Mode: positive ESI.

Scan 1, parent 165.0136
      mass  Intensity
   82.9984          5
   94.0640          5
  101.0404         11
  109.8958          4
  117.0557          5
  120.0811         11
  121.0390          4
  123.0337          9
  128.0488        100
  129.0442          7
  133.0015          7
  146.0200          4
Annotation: Unknown. RT = 3.2 min

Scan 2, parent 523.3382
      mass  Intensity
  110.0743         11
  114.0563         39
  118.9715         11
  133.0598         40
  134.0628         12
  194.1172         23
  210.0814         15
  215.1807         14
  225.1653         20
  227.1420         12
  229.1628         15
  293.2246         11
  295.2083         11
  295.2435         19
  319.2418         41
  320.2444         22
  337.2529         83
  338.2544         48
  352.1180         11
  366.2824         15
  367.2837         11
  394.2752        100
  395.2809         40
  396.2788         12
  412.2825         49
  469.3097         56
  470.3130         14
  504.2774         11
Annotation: [M+H]+ of C28H46N2O7; probably CC(CCC(=O)NCC(=O)NCC(=O)O)C1CCC2C3C(O)CC4CC(O)CCC4(C)C3CC(O)C12C or a near isomer. RT = 4.6 min

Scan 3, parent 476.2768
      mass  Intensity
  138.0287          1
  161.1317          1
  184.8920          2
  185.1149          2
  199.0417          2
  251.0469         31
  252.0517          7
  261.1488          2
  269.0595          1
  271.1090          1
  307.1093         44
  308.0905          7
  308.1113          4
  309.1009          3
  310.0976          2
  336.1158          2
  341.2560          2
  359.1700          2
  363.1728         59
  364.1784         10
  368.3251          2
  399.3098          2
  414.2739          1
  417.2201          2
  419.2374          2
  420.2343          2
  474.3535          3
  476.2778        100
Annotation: Tentative formulas, best first: C22H42N3O6S+ 0.09. RT = 9.9 min

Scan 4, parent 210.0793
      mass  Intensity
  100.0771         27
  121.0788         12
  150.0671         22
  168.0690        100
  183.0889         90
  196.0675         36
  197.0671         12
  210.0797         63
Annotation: Tentative composition C7H16NO4S+. This spectrum alone may not be enough to confirm it. RT = 11.0 min

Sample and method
Source: Pseudomonas aeruginosa
Acquired on: impact
Preparation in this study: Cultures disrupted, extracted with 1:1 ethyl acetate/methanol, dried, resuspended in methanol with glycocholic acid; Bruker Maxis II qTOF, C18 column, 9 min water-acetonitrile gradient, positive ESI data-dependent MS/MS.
Medium: SCFM3 artificial sputum medium
Time: 72 h
Strain: PAO1
Porcine gastric mucin % w/v: 0.5
Setting: static 24-well plate, 37 C
Dataset: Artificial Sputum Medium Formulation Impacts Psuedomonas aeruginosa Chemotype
